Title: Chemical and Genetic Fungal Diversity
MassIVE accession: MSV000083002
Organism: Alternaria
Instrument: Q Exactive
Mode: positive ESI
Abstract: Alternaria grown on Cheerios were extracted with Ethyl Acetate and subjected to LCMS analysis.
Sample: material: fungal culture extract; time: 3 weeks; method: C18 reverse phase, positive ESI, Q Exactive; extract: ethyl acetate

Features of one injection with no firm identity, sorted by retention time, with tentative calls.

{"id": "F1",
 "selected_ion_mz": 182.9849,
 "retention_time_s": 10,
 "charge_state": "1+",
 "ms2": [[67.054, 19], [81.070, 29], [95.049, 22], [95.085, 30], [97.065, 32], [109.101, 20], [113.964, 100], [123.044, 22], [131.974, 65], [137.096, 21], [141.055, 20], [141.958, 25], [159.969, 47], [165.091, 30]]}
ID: Reads as iron adduct ion (FeC5H7N2O2+). This scan alone may not settle the call.

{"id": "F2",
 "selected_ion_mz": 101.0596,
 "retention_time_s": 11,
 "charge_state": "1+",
 "ms2": [[55.018, 4, "C3H3O+"], [55.054, 100, "C4H7+"], [56.050, 19], [57.034, 4], [57.070, 16, "C4H9+"], [59.049, 29, "C3H7O+"], [59.061, 19], [60.045, 5], [72.044, 5], [74.060, 5], [83.049, 58, "C5H7O+"], [84.081, 6], [85.028, 5, "C4H5O2+"], [101.060, 33, "C5H9O2+ (precursor)"]]}
ID: [M+H]+ of C5H8O2; probably 5-valerolactone, O=C1CCCCO1 or a near isomer. Likely class: Lactones.
Candidates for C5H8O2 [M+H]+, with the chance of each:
5-valerolactone, O=C1CCCCO1, p=25%
Gamma-Valerolactone, CC1CCC(=O)O1, p=4%
other, p=71%

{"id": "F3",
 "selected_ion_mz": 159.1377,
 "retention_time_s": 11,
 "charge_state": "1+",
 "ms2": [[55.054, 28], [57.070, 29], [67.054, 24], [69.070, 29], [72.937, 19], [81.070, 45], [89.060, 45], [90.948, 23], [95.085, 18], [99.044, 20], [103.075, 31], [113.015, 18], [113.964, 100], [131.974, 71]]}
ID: C9H19O2+; most likely C9H18O2 as [M+H]+. No structure assigned.

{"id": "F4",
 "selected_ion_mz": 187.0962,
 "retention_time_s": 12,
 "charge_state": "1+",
 "ms2": [[57.070, 91, "C4H9+"], [67.054, 24, "C5H7+"], [69.070, 38, "C5H9+"], [81.070, 48, "C6H9+"], [85.028, 52, "C4H5O2+"], [88.021, 100], [95.085, 55, "C7H11+"], [102.055, 53], [102.091, 64], [109.101, 27, "C8H13+"], [116.951, 41], [118.968, 29], [119.975, 54], [134.962, 42]]}
ID: Ion formula probably C9H15O4+.

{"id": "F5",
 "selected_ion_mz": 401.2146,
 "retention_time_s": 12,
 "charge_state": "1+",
 "ms2": [[71.085, 93, "C5H11+"], [81.034, 24, "C5H5O+"], [81.070, 27, "C6H9+"], [95.085, 34, "C7H11+"], [99.080, 72, "C6H11O+"], [103.039, 27, "C4H7O3+"], [109.028, 30, "C6H5O2+"], [109.101, 14, "C8H13+"], [127.039, 100, "C6H7O3+"], [135.117, 13, "C10H15+"], [145.101, 15, "C11H13+"], [169.049, 25, "C8H9O4+"], [170.117, 27], [214.107, 62]]}
ID: Ion formula probably C20H33O8+. This scan alone may not settle the call.

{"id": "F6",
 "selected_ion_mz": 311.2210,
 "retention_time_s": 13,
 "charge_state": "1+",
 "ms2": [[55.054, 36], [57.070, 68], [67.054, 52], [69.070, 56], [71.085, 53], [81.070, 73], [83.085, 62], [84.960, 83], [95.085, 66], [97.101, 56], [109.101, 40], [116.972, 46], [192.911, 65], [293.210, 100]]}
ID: Neutral losses: H2O to 293.210. Small ions: 109.101 C8H13+, 97.101 C7H13+, 95.085 C7H11+, 83.085 C6H11+, 81.070 C6H9+, 71.085 C5H11+, 69.070 C5H9+, 67.054 C5H7+, 57.070 C4H9+, 55.054 C4H7+. No confident formula. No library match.

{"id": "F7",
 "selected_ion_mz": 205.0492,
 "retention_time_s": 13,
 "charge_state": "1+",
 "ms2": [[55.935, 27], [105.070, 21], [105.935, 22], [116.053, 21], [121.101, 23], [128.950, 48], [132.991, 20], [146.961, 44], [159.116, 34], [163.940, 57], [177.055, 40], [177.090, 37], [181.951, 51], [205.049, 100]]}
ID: Ion formula probably C11H9O4+. Much of the strong signal is not assigned to this ion.

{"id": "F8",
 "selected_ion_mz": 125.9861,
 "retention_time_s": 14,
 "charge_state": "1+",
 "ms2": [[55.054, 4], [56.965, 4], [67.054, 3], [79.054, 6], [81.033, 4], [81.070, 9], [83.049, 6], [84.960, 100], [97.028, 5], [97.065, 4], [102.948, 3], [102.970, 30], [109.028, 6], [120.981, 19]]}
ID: Reads as calcium adduct ion (CaC3H4NO2+).

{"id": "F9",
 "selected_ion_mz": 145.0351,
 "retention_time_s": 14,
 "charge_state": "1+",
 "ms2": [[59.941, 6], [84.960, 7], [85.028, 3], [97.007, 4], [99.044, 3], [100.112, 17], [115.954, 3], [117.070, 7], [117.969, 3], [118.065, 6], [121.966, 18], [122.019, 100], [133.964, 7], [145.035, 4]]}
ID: No confident formula. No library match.

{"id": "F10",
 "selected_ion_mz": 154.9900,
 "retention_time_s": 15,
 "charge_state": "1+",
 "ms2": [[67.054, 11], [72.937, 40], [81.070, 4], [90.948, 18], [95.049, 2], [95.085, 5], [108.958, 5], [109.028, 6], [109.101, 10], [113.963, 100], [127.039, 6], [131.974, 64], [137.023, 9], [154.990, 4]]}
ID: Reads as inorganic or metal-containing ion.

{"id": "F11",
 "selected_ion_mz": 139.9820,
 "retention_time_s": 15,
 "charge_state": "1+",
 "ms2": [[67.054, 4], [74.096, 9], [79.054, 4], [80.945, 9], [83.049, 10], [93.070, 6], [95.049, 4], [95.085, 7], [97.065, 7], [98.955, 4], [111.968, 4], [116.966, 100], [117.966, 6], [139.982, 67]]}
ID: No confident formula. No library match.

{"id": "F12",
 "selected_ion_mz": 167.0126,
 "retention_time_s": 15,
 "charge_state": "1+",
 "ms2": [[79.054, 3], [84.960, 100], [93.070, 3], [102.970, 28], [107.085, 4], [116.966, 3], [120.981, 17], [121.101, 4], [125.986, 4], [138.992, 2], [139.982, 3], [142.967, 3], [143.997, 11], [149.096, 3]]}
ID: Reads as inorganic or metal-containing ion.

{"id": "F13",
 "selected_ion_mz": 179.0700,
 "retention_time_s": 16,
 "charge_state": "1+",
 "ms2": [[58.065, 15], [91.054, 12, "C7H7+"], [95.049, 21, "C6H7O+"], [105.070, 24, "C8H9+"], [107.049, 8, "C7H7O+"], [119.049, 41, "C8H7O+"], [120.044, 6], [133.065, 32, "C9H9O+"], [135.044, 17, "C8H7O2+"], [137.060, 10, "C8H9O2+"], [151.075, 11, "C9H11O2+"], [155.975, 14], [161.059, 46, "C10H9O2+"], [179.070, 100, "C10H11O3+ (precursor)"]]}
ID: C10H11O3+; most likely C10H10O3 as [M+H]+. No structure assigned.

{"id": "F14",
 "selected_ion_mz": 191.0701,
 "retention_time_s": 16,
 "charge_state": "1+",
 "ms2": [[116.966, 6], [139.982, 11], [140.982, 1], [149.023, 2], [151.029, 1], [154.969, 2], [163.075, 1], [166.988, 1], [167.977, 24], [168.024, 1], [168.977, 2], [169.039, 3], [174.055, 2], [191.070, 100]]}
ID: Ion formula probably C11H11O3+. This scan alone may not settle the call.

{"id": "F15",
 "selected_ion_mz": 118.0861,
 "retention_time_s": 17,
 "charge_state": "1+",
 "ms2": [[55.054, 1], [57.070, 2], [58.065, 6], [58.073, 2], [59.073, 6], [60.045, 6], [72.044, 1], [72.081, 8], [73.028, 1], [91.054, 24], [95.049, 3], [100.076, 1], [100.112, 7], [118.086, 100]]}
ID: Composition C5H12NO2+; not identified further.
